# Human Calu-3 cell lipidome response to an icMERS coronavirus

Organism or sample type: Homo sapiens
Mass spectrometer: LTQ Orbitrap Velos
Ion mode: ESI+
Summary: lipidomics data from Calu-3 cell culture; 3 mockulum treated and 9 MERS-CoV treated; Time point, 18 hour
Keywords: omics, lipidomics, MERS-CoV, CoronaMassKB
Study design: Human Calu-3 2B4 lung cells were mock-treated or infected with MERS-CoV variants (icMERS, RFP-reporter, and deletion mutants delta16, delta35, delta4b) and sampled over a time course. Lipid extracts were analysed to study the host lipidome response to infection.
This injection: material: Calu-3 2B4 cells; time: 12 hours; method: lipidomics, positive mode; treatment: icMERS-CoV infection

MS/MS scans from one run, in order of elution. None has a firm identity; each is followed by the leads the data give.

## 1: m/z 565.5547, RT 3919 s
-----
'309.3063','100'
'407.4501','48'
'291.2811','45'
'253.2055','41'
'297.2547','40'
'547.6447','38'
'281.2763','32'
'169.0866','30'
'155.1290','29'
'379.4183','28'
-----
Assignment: Small ions: 169.0866 C9H13O3+, 155.1290 C7H15N4+.

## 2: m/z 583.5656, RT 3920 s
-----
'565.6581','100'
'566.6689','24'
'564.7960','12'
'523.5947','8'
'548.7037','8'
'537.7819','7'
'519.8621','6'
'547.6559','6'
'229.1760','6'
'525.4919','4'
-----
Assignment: Ion formula C37H75O4+; adduct and structure open. A better scan would help confirm this.

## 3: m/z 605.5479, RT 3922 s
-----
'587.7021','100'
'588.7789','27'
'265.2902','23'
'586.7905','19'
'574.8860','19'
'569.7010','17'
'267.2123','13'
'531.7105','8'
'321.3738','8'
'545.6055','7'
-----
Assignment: Likely inorganic or metal-containing ion.

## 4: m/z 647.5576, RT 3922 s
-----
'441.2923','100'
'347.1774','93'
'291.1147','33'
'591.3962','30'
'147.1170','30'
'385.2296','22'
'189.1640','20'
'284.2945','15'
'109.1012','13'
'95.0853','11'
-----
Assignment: Ion formula C39H76NaO5+; adduct and structure open. A better scan would help confirm this.

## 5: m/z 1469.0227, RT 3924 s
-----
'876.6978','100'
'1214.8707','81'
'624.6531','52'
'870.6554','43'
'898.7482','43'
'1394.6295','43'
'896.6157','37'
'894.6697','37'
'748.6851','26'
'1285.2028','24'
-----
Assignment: Ion formula probably C81H148NO17P2+. A better scan would help confirm this. Much of the strong signal is not assigned to this ion.

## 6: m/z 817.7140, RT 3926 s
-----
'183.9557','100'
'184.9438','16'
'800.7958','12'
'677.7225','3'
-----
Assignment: Ion formula probably C47H98N2O6P+. A better scan would help confirm this.

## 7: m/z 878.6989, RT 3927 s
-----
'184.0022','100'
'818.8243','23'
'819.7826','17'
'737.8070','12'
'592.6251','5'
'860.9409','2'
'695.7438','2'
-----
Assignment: Ion formula probably C52H97NO7P+. A better scan would help confirm this.

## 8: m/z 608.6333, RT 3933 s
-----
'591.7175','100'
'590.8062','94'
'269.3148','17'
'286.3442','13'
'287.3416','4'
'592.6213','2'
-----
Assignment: Ion formula probably C40H82NO2+. Much of the strong signal is not assigned to this ion.

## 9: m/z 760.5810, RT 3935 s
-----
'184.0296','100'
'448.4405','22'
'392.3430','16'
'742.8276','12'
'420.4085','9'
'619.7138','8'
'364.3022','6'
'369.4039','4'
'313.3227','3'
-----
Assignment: Ion formula probably C42H83NO8P+. A better scan would help confirm this.

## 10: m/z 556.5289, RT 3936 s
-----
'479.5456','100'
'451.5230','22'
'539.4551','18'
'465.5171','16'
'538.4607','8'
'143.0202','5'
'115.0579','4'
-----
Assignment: Ion formula probably C34H70NO4+. A better scan would help confirm this.

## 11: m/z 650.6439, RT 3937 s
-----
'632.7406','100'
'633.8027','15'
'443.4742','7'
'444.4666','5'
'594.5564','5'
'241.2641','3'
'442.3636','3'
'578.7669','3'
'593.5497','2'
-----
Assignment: Ion formula probably C42H84NO3+. A better scan would help confirm this.

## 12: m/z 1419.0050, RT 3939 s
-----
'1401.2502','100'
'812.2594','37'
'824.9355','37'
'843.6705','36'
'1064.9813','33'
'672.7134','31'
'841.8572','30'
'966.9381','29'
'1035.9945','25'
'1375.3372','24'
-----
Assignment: Ion formula probably C77H146NO17P2+. A better scan would help confirm this. Much of the strong signal is not assigned to this ion.

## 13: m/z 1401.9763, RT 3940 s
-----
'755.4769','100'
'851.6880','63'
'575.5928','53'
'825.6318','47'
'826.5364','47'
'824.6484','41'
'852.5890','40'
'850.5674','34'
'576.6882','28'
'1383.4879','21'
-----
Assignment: Ion formula probably C77H143O17P2+. This ion alone may not settle the call. Much of the strong signal is not assigned to this ion.

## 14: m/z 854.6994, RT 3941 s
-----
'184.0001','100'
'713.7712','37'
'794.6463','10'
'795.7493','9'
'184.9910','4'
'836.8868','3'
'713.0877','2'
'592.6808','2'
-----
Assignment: Tentatively the lipid PC O-42:3 (C50H96NO7P, [M+H]+). A better scan would help confirm this.
Peaks: 184.0001 = C3H7NO6P+

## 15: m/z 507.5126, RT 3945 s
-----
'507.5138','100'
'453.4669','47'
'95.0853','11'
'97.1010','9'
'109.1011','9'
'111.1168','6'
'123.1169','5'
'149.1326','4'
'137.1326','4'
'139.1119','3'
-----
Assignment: Ion formula probably C34H67O2+.
Peaks: 95.0853 = C7H11+ | 97.1010 = C7H13+ | 109.1011 = C8H13+ | 111.1168 = C8H15+ | 123.1169 = C9H15+ | 137.1326 = C10H17+ | 139.1119 = C9H15O+ | 149.1326 = C11H17+ | 453.4669 = C30H61O2+ (loss of C4H6) | 507.5138 = C34H67O2+ (precursor)

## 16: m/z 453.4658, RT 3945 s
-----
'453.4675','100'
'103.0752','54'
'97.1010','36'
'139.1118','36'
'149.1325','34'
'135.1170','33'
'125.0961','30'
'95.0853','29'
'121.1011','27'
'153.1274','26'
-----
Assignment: [M+H]+ of C30H60O2; a weak lead is methyl nonacosanoate, CCCCCCCCCCCCCCCCCCCCCCCCCCCCC(=O)OC or something close to it. Likely class: Fatty Acyls.
Peaks: 95.0853 = C7H11+ | 97.1010 = C7H13+ | 103.0752 = C5H11O2+ | 121.1011 = C9H13+ | 125.0961 = C8H13O+ | 135.1170 = C10H15+ | 139.1118 = C9H15O+ | 149.1325 = C11H17+ | 153.1274 = C10H17O+ | 453.4675 = C30H61O2+ (precursor)
Chance of each structure for C30H60O2 [M+H]+: methyl nonacosanoate, CCCCCCCCCCCCCCCCCCCCCCCCCCCCC(=O)OC 0.37 | ethyl octacosanoate, CCCCCCCCCCCCCCCCCCCCCCCCCCCC(=O)OCC 0.06 | Octyl docosanoate, CCCCCCCCCCCCCCCCCCCCCC(=O)OCCCCCCCC 0.04 | something else 0.53

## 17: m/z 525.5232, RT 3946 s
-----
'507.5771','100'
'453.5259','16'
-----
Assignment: Likely inorganic or metal-containing ion.

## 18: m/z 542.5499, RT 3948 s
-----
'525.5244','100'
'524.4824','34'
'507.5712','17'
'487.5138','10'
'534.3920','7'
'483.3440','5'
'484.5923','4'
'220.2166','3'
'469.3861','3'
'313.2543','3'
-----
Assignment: Ion formula probably C34H72NO3+.
Peaks: 525.5244 = C34H69O3+ (loss of NH3)

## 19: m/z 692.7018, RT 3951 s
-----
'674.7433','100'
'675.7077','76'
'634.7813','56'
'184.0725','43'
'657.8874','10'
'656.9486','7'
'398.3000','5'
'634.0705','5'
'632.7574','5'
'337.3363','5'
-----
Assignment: Likely inorganic or metal-containing ion.

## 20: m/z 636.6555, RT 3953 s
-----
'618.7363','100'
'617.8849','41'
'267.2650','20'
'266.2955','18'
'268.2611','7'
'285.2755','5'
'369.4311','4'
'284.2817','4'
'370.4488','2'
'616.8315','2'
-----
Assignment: Ion formula probably C42H84NO2+. What was isolated is the M+2 isotope of that ion.

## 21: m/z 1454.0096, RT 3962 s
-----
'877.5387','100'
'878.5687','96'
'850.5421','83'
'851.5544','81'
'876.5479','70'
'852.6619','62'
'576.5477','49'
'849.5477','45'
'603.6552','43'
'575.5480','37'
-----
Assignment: Ion formula probably C81H147O17P2+. This ion alone may not settle the call. Much of the strong signal is not assigned to this ion.

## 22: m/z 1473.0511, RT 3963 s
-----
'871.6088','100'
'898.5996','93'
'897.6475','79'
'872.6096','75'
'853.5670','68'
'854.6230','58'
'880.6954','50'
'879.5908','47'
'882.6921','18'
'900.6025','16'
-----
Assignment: Ion formula probably C81H152NO17P2+. Much of the strong signal is not assigned to this ion.

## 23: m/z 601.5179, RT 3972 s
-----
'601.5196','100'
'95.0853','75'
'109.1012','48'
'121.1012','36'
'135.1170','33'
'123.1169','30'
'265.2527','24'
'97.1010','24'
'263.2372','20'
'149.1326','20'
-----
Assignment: Likely formula C39H70O5 ([M+H-H2O]+, ion C39H69O4+).
Peaks: 95.0853 = C7H11+ | 97.1010 = C7H13+ | 109.1012 = C8H13+ | 121.1012 = C9H13+ | 123.1169 = C9H15+ | 135.1170 = C10H15+ | 149.1326 = C11H17+ | 263.2372 = C18H31O+ | 265.2527 = C18H33O+ | 601.5196 = C39H69O4+ (precursor)

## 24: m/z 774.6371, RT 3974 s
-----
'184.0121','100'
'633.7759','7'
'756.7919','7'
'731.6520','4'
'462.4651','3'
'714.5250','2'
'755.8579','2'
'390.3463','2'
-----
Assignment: Ion formula probably C44H89NO7P+. A better scan would help confirm this.

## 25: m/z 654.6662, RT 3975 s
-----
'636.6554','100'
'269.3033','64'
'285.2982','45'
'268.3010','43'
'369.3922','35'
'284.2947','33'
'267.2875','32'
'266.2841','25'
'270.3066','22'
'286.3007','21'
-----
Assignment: Ion formula probably C42H86NO3+. What was isolated is the M+2 isotope of that ion.

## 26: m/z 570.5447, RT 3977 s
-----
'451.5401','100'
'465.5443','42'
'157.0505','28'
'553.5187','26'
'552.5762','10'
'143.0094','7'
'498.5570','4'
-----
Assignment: Ion formula probably C35H72NO4+.

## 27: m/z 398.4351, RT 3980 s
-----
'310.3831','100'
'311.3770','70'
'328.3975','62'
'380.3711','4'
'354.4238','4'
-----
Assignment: Ion formula C26H56NO+; adduct and structure open. A better scan would help confirm this. Much of the strong signal is not assigned to this ion.

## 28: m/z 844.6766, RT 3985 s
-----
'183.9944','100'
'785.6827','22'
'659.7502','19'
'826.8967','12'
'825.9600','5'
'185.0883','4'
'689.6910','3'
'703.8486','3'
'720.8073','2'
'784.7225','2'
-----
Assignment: Ion formula probably C48H95NO8P+. A better scan would help confirm this.

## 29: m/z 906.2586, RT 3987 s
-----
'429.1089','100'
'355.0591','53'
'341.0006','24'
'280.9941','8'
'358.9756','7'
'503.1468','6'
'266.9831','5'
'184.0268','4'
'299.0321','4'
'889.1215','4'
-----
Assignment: Likely siloxane background ion. A better scan would help confirm this.

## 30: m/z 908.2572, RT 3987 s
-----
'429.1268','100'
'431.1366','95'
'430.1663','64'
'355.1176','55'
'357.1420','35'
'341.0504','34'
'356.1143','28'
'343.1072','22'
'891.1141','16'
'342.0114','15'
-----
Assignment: Likely siloxane background ion. A better scan would help confirm this.
